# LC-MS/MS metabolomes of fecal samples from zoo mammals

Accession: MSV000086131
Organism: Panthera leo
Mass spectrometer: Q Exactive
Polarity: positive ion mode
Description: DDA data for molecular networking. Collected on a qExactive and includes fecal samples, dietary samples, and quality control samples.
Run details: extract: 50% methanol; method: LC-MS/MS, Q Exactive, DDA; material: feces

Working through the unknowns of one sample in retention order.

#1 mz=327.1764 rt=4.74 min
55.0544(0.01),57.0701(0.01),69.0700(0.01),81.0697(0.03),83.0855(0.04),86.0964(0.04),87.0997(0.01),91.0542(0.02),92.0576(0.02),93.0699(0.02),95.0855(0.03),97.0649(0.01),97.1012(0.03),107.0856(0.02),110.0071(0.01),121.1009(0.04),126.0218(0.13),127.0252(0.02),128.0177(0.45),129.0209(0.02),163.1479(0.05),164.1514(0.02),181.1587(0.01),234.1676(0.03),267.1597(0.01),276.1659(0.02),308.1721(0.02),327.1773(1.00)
Best ion formula, uncertain: C15H28NaO6+. This ion alone may not settle the call.

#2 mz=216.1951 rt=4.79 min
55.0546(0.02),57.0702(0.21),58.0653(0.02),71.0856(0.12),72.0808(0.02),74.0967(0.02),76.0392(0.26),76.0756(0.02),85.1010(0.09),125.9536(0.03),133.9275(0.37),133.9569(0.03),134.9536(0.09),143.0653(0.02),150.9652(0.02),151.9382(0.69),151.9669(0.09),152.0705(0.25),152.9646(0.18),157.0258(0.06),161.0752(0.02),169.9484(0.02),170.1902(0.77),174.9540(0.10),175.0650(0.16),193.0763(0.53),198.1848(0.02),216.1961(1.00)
Ion C12H26NO2+, likely [M+H]+ of C12H25NO2; structure open.

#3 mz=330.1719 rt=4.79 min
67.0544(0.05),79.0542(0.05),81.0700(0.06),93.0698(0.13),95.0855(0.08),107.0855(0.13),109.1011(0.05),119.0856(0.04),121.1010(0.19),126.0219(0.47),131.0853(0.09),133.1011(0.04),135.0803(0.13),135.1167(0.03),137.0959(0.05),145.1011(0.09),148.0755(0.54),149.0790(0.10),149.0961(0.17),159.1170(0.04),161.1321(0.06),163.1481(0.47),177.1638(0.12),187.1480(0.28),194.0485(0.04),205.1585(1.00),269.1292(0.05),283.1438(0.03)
A weak lead: FA 14:3 amide of taurine, C16H27NO4S, [M+H]+.
Annotated peaks: 67.0544 C5H7+ | 79.0542 C6H7+ | 81.0700 C6H9+ | 93.0698 C7H9+ | 95.0855 C7H11+ | 107.0855 C8H11+ | 109.1011 C8H13+ | 119.0856 C9H11+ | 121.1010 C9H13+ | 126.0219 C2H8NO3S+ | 131.0853 C10H11+ | 135.0803 C9H11O+ | 137.0959 C9H13O+ | 145.1011 C11H13+ | 148.0755 C9H10NO+ | 149.0961 C10H13O+ | 159.1170 C12H15+ | 161.1321 C12H17+ | 163.1481 C12H19+ | 177.1638 C13H21+ | 187.1480 C14H19+ | 194.0485 C6H12NO4S+ | 205.1585 C14H21O+

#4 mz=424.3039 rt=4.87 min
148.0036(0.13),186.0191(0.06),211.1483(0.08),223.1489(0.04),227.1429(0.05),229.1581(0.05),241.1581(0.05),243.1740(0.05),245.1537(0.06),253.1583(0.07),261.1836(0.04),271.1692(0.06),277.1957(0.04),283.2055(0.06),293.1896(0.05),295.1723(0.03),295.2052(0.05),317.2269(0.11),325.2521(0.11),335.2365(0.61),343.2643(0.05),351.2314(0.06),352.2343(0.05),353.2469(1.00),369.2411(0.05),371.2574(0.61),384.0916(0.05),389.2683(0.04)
Likely 3-Dehydrocholic acid, CC(CCC(=O)O)C1CCC2C3C(O)CC4CC(=O)CCC4(C)C3CC(O)C12C or a close isomer (C24H38O5, [M+NH4]+).
Ranked candidates for C24H38O5 [M+NH4]+: 3-Dehydrocholic acid, CC(CCC(=O)O)C1CCC2C3C(O)CC4CC(=O)CCC4(C)C3CC(O)C12C: 0.32 | other: 0.68
Annotated peaks: 211.1483 C16H19+ | 227.1429 C16H19O+ | 229.1581 C16H21O+ | 277.1957 C21H25+ | 293.1896 C21H25O+ | 295.2052 C21H27O+ | 325.2521 C23H33O+ (CH9NO4 lost) | 335.2365 C24H31O+ (H11NO4 lost) | 353.2469 C24H33O2+ (H9NO3 lost) | 371.2574 C24H35O3+ (2 H2O + NH3 lost) | 389.2683 C24H37O4+ (H2O + NH3 lost)

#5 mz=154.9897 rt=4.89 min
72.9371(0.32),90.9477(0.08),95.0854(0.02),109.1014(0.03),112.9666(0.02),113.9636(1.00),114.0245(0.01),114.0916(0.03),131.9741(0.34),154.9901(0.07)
Reads as inorganic or metal-containing ion.

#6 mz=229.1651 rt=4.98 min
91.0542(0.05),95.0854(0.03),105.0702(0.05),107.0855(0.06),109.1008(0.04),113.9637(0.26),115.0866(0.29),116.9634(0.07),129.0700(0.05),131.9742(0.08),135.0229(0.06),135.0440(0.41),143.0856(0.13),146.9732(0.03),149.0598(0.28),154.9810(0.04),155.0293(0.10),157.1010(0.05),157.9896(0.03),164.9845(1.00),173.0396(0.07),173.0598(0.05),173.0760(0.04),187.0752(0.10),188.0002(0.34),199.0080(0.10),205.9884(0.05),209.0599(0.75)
Ion formula C10H21N4O2+; adduct and structure open. A better scan would help confirm this. Some main peaks are unassigned, so the spectrum may be mixed.

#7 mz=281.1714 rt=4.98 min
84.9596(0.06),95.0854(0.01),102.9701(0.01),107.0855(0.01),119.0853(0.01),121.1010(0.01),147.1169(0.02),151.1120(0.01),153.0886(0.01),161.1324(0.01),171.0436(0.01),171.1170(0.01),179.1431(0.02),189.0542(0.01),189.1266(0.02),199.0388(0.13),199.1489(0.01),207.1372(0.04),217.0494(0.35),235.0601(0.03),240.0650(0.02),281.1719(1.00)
Best ion formula, uncertain: C14H26NaO4+. This ion alone may not settle the call.

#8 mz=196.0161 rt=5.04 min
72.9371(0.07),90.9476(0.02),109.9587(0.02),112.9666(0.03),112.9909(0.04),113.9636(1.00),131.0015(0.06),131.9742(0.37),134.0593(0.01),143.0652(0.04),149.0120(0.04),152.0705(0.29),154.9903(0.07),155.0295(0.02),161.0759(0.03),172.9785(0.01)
Likely iron adduct ion: FeC6H10N3O+.

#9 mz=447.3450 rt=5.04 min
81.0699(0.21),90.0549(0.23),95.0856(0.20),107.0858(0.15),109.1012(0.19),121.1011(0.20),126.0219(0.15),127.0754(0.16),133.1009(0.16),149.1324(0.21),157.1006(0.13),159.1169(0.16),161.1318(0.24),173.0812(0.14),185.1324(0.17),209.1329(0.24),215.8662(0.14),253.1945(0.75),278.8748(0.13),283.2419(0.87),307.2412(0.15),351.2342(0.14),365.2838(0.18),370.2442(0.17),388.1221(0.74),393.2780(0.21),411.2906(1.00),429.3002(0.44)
Best ion formula, uncertain: C28H47O4+.

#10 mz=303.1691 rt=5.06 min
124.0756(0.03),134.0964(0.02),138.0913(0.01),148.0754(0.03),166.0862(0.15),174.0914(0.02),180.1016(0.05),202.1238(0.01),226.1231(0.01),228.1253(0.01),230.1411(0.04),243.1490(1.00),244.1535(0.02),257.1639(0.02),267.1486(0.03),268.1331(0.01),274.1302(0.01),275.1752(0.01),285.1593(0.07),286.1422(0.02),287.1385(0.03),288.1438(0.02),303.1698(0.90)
[M+H]+ of C17H22N2O3; a weak lead is CCC1=C(C)C(=O)NC1=Cc1[nH]c(C)c(CCC(=O)O)c1C or something close to it. Likely class: Tetrapyrroles and derivatives.
Ranked candidates for C17H22N2O3 [M+H]+: CCC1=C(C)C(=O)NC1=Cc1[nH]c(C)c(CCC(=O)O)c1C: 0.29 | CCC1=C(CC)C(=Cc2[nH]cc(CCC(=O)O)c2C)NC1=O: 0.05 | CCC1=C(C)C(=O)NC1=Cc1cc(C)c(CCCC(=O)O)[nH]1: 0.04 | other: 0.62
Annotated peaks: 166.0862 C9H12NO2+ | 180.1016 C10H14NO2+ | 243.1490 C15H19N2O+ (C2H4O2 lost) | 285.1593 C17H21N2O2+ (H2O lost) | 303.1698 precursor

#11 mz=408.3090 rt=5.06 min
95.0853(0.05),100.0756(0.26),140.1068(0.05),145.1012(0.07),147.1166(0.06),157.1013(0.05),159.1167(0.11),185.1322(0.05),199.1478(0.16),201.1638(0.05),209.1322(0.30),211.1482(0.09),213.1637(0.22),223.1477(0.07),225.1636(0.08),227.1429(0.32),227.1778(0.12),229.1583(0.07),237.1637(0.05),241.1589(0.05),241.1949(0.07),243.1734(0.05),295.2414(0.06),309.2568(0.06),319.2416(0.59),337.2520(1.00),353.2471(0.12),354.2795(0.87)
[M+H]+ of C24H41NO4; a weak lead is CC(CCC(N)=O)C1CCC2C3C(O)CC4CC(O)CCC4(C)C3CC(O)C12C or something close to it. Likely class: Steroids and steroid derivatives.
Ranked candidates for C24H41NO4 [M+H]+: CC(CCC(N)=O)C1CCC2C3C(O)CC4CC(O)CCC4(C)C3CC(O)C12C: 0.41 | CC(CCC(=O)O)C1CCC2C3C(O)CC4CC(N)CCC4(C)C3CC(O)C12C: 0.05 | other: 0.54
Annotated peaks: 95.0853 C7H11+ | 100.0756 C5H10NO+ | 140.1068 C8H14NO+ | 145.1012 C11H13+ | 147.1166 C11H15+ | 157.1013 C12H13+ | 159.1167 C12H15+ | 185.1322 C14H17+ | 199.1478 C15H19+ | 201.1638 C15H21+ | 209.1322 C16H17+ | 211.1482 C16H19+ | 213.1637 C16H21+ | 223.1477 C17H19+ | 295.2414 C22H31+ | 309.2568 C23H33+ (CH9NO4 lost) | 319.2416 C24H31+ (H11NO4 lost) | 337.2520 C24H33O+ (H9NO3 lost) | 354.2795 C24H36NO+ (3 H2O lost)

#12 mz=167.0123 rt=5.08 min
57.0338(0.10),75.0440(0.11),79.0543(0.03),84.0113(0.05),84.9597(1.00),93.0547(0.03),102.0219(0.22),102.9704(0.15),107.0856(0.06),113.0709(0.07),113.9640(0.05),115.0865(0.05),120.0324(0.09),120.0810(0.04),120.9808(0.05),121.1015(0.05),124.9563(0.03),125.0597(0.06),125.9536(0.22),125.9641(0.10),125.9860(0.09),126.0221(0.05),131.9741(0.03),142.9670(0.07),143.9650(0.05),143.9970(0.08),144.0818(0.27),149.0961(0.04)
Likely calcium adduct ion: CaC5H7N2O2+.

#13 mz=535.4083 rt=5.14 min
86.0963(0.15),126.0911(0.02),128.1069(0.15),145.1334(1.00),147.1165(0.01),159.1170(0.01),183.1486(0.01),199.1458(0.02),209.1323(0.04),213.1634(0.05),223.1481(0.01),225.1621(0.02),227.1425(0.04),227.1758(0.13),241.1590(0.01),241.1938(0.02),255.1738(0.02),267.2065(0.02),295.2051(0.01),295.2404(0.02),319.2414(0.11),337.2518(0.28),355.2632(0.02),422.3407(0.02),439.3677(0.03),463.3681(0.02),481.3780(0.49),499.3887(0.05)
Ion C31H55N2O5+, likely [M+H]+ of C31H54N2O5; structure open.
Ranked candidates for C31H54N2O5 [M+H]+: N-acetyl-cadaverine-CA, CC(=O)NCCCCCNC(=O)CCC(C)C1CCC2C3C(O)CC4CC(O)CCC4(C)C3CC(O)C12C (in silico): 0.10 | other: 0.90
Annotated peaks: 86.0963 C5H12N+ | 128.1069 C7H14NO+ | 145.1334 C7H17N2O+ | 213.1634 C16H21+ | 227.1425 C16H19O+ | 227.1758 C12H23N2O2+ | 481.3780 C31H49N2O2+ (3 H2O lost) | 499.3887 C31H51N2O3+ (2 H2O lost)

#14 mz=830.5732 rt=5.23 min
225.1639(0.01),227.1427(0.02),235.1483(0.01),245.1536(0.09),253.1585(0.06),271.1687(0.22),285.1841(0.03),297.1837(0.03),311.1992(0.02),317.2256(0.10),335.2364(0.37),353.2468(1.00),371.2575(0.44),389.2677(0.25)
[2M+NH4]+ of C24H38O5; a weak lead is 3-Dehydrocholic acid, CC(CCC(=O)O)C1CCC2C3C(O)CC4CC(=O)CCC4(C)C3CC(O)C12C or something close to it. This ion alone may not settle the call.
Annotated peaks: 245.1536 C16H21O2+ | 253.1585 C18H21O+ | 271.1687 C18H23O2+ | 317.2256 C24H29+ | 335.2364 C24H31O+ | 353.2468 C24H33O2+ | 371.2575 C24H35O3+ | 389.2677 C24H37O4+

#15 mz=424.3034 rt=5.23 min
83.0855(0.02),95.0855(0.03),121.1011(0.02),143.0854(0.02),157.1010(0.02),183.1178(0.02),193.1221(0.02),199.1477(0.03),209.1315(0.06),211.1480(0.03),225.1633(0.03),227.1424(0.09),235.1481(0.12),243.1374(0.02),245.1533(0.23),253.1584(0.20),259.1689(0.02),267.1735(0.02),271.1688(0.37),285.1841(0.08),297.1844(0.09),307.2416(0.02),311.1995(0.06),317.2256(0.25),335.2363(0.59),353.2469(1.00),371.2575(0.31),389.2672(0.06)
Tentatively 7-Ketodeoxycholic acid, CC(CCC(=O)O)C1CCC2C3C(=O)CC4CC(O)CCC4(C)C3CC(O)C12C (C24H38O5, [M+NH4]+). Likely class: Steroids and steroid derivatives.
Ranked candidates for C24H38O5 [M+NH4]+: 7-Ketodeoxycholic acid, CC(CCC(=O)O)C1CCC2C3C(=O)CC4CC(O)CCC4(C)C3CC(O)C12C: 0.66 | other: 0.34
Annotated peaks: 209.1315 C16H17+ | 227.1424 C16H19O+ | 311.1995 C21H27O2+ | 335.2363 C24H31O+ (H11NO4 lost) | 353.2469 C24H33O2+ (H9NO3 lost) | 371.2575 C24H35O3+ (2 H2O + NH3 lost) | 389.2672 C24H37O4+ (H2O + NH3 lost)

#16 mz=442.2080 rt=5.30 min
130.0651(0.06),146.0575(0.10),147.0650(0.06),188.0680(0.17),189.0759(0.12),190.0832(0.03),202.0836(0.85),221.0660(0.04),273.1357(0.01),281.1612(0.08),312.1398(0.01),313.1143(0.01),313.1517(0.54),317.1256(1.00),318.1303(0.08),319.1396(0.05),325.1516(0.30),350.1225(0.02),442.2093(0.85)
Ion C25H29N3NaO3+, likely [M+Na]+ of C25H29N3O3; structure open.
Annotated peaks: 130.0651 C9H8N+ | 146.0575 C7H9NNaO+ | 188.0680 C9H11NNaO2+ | 189.0759 C9H12NNaO2+• | 202.0836 C10H13NNaO2+ | 313.1517 C16H22N2NaO3+ | 317.1256 C18H18N2NaO2+ | 325.1516 C17H22N2NaO3+ | 442.2093 precursor

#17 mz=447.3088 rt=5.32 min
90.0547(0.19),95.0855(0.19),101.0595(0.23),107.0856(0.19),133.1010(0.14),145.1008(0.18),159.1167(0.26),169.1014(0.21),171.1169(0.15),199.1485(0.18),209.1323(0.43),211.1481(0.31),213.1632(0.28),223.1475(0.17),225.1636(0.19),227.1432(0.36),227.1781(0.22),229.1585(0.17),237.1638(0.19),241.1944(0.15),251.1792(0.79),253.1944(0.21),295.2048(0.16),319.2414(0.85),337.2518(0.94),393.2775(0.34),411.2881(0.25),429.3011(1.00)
Ion C27H43O5+, likely [M+H-2H2O]+ of C27H46O7; structure open. Likely class: Steroids and steroid derivatives.
Ranked candidates for C27H46O7 [M+H-2H2O]+: CC(CCC(=O)OCC(O)CO)C1CCC2C3C(O)CC4CC(O)CCC4(C)C3CC(O)C12C (in silico): 0.11 | CC(CCC(=O)OC(CO)CO)C1CCC2C3C(O)CC4CC(O)CCC4(C)C3CC(O)C12C (in silico): 0.03 | other: 0.86
Annotated peaks: 95.0855 C7H11+ | 101.0595 C5H9O2+ | 107.0856 C8H11+ | 133.1010 C10H13+ | 145.1008 C11H13+ | 159.1167 C12H15+ | 169.1014 C13H13+ | 171.1169 C13H15+ | 199.1485 C15H19+ | 209.1323 C16H17+ | 211.1481 C16H19+ | 213.1632 C16H21+ | 223.1475 C17H19+ | 225.1636 C17H21+ | 227.1432 C16H19O+ | 229.1585 C16H21O+ | 237.1638 C18H21+ | 241.1944 C18H25+ | 253.1944 C19H25+ | 319.2414 C24H31+ | 337.2518 C24H33O+ | 393.2775 C27H37O2+ (3 H2O lost) | 411.2881 C27H39O3+ (2 H2O lost)

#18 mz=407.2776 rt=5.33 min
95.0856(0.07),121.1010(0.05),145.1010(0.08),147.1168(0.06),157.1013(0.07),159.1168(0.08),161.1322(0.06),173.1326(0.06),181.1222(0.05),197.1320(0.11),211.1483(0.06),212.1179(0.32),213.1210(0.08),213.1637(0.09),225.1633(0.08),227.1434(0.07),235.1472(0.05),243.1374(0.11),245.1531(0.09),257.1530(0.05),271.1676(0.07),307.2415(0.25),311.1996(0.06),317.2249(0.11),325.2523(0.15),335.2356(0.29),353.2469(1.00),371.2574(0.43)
Tentatively 3-alpha-7-beta-12-keto, CC(CCC(=O)O)C1CCC2C3C(O)CC4CC(O)CCC4(C)C3CC(=O)C12C (C24H38O5, [M+H]+). Likely class: Steroids and steroid derivatives.
Ranked candidates for C24H38O5 [M+H]+: 3-alpha-7-beta-12-keto, CC(CCC(=O)O)C1CCC2C3C(O)CC4CC(O)CCC4(C)C3CC(=O)C12C: 0.60 | other: 0.40
Annotated peaks: 95.0856 C7H11+ | 121.1010 C9H13+ | 145.1010 C11H13+ | 147.1168 C11H15+ | 157.1013 C12H13+ | 159.1168 C12H15+ | 161.1322 C12H17+ | 173.1326 C13H17+ | 181.1222 C11H17O2+ | 197.1320 C15H17+ | 211.1483 C16H19+ | 213.1637 C16H21+ | 245.1531 C16H21O2+ | 307.2415 C23H31+ | 311.1996 C21H27O2+ (C3H12O3 lost) | 325.2523 C23H33O+ (CH6O4 lost) | 353.2469 C24H33O2+ (3 H2O lost) | 371.2574 C24H35O3+ (2 H2O lost)

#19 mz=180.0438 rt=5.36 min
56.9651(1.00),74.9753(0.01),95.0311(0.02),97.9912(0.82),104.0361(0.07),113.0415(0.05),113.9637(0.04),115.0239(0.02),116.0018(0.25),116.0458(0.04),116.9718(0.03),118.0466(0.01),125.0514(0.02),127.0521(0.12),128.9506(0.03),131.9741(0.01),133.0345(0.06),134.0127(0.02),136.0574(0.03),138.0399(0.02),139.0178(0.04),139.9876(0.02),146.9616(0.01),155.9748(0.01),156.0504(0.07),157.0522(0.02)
Likely calcium adduct ion: CaC6H10N3O+.
